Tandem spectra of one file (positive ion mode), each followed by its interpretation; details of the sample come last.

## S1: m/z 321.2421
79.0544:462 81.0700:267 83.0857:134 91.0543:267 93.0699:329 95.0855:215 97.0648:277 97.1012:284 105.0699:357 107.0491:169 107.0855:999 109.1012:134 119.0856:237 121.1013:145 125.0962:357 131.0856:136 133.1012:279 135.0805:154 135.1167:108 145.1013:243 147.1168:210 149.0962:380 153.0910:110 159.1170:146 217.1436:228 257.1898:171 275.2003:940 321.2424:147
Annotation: Mass differences fit C2H6O to 275.2003. A weak lead: FA 18:4;O ethyl ester, C20H32O3, [M+H]+. It comes off at 724 s.

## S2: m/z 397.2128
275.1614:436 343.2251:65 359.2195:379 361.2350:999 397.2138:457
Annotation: Ion formula probably C20H35ClNaO4+. A better scan would help confirm this. It comes off at 746 s.

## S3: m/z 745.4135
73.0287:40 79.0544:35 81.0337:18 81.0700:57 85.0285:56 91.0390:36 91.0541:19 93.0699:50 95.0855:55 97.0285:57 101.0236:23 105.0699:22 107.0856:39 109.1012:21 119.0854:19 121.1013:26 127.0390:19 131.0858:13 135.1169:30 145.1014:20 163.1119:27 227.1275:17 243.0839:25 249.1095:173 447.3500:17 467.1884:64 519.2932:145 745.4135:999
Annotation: Likely formula C39H62O12 ([M+Na]+, ion C39H62NaO12+). It comes off at 782 s.

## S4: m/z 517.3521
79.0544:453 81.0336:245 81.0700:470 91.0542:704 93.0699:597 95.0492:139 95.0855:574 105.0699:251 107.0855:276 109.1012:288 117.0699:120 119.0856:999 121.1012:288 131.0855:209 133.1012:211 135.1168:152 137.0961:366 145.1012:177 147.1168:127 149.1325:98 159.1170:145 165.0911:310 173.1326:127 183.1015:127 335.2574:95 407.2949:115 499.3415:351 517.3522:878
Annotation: Mass differences fit H2O to 499.3415. Ion formula probably C31H49O6+. It comes off at 746 s.

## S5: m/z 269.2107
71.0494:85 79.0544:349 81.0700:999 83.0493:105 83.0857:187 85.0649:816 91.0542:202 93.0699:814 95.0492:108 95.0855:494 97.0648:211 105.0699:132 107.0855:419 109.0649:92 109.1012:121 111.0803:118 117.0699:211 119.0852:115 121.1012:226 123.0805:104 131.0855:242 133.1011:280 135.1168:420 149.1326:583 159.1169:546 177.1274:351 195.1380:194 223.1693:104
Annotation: Mass differences fit C2H6O to 223.1693. Ion formula probably C16H29O3+. It comes off at 736 s.

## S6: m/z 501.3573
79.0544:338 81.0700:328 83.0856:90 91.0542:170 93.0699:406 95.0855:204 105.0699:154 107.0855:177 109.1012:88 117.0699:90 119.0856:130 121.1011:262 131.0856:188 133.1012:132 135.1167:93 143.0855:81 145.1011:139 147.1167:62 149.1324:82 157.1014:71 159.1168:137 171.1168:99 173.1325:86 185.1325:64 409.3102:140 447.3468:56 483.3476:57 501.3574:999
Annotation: Mass differences fit H2O to 483.3476. Ion formula probably C31H49O5+. It comes off at 796 s.

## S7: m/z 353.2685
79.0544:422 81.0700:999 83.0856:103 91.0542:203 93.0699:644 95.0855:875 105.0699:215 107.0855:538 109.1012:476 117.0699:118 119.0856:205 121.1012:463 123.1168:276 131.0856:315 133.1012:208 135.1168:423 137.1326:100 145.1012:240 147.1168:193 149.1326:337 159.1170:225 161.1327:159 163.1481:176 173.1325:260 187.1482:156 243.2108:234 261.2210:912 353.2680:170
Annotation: A weak lead: MG 18:3, C21H36O4, [M+H]+. It comes off at 784 s.

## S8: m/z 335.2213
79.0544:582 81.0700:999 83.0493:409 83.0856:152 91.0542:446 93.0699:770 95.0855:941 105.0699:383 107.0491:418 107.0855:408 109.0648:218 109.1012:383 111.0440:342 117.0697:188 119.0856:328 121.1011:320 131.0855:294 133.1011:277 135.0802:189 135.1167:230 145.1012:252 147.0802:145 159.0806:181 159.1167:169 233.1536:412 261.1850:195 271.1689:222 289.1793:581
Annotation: Mass differences fit C2H6O to 289.1793. Likely formula C18H32O4 ([M+Na]+, ion C18H32NaO4+). It comes off at 762 s.

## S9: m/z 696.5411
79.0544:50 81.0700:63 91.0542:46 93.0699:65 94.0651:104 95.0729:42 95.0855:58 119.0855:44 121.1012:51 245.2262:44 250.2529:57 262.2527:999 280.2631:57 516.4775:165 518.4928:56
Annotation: Mass differences fit C6H12O6 to 516.4775. A weak lead: HexCer 34:3;O2, C40H73NO8, [M+H]+. It comes off at 792 s.

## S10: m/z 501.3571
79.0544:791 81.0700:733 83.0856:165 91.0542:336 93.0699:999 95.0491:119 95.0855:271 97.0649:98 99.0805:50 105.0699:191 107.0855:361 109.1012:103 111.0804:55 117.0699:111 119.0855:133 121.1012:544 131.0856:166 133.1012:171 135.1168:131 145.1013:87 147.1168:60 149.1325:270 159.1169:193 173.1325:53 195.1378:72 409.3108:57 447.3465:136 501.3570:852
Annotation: Ion formula probably C31H49O5+. It comes off at 772 s.

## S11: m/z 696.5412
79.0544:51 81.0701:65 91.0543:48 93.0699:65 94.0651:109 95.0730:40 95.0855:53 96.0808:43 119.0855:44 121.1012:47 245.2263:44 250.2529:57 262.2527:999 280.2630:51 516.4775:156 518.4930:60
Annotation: Mass differences fit C6H12O6 to 516.4775. A weak lead: HexCer 34:3;O2, C40H73NO8, [M+H]+. It comes off at 801 s.

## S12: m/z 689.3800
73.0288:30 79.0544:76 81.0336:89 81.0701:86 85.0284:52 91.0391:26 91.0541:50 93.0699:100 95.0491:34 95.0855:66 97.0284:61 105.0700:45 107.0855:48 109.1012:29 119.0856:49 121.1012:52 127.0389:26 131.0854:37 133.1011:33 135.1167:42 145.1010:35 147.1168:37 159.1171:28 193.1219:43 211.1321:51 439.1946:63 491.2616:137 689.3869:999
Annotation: Fragments with one fitting formula: 121.1012 C9H13+, 97.0284 C5H5O2+, 95.0855 C7H11+, 93.0699 C7H9+, 85.0284 C4H5O2+, 81.0701 C6H9+, 81.0336 C5H5O+, 79.0544 C6H7+. No confident formula. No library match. It comes off at 771 s.

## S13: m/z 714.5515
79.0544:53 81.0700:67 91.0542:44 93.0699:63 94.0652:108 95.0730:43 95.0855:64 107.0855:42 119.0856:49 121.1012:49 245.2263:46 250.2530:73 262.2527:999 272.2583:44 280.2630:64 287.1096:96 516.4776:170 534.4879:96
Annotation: A weak lead: HexCer 34:2;O3, C40H75NO9, [M+H]+. It comes off at 811 s.

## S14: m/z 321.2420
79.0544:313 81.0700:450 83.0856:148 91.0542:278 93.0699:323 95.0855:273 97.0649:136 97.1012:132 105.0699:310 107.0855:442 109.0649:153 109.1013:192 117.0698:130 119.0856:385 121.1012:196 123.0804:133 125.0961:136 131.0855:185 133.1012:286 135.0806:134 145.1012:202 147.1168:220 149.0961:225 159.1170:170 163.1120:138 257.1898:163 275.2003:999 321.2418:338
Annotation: Mass differences fit C2H6O to 275.2003. A weak lead: FA 18:4;O ethyl ester, C20H32O3, [M+H]+. It comes off at 742 s.

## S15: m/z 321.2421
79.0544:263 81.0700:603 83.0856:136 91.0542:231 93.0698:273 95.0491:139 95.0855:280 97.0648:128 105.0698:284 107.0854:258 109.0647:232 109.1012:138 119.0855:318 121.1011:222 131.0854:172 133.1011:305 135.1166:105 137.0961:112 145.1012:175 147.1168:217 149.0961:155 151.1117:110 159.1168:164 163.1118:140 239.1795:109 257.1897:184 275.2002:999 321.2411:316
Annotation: Mass differences fit C2H6O to 275.2002. A weak lead: FA 18:4;O ethyl ester, C20H32O3, [M+H]+. It comes off at 761 s.

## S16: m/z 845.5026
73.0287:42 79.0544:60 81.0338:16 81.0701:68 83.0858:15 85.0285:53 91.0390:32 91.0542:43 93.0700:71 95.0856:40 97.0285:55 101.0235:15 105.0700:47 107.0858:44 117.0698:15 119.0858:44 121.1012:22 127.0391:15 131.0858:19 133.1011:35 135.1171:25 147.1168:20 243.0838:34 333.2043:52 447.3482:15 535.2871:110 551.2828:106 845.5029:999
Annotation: Fragments with one fitting formula: 119.0858 C9H11+, 107.0858 C8H11+, 105.0700 C8H9+, 97.0285 C5H5O2+, 93.0700 C7H9+, 85.0285 C4H5O2+, 81.0701 C6H9+, 79.0544 C6H7+. No confident formula. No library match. It comes off at 754 s.

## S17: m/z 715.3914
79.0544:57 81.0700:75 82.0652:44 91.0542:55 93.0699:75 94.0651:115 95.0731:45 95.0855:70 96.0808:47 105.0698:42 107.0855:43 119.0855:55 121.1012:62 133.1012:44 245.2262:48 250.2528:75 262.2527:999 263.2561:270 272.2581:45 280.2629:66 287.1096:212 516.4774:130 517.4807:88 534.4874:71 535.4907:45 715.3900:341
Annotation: Ion formula probably C34H60NaO14+. Much of the strong signal is not assigned to this ion. It comes off at 801 s.

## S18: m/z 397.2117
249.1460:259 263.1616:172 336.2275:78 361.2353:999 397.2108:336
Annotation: Mass differences fit HCl to 361.2353. Likely formula C20H35ClO4 ([M+Na]+, ion C20H35ClNaO4+). It comes off at 755 s.

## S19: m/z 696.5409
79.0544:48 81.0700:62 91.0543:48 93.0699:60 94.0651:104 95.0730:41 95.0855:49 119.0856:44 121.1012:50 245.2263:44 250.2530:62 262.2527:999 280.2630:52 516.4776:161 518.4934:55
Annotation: Mass differences fit C6H12O6 to 516.4776. A weak lead: HexCer 34:3;O2, C40H73NO8, [M+H]+. It comes off at 811 s.

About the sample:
Species: Solanum lycopersicum
Acquired on: Q Exactive
Method: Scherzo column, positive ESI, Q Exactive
Extract: methanol-water (1:1)
Time: 2 days post planting
Material: Seedling
Title: Tomato Endophyte Positive Mode
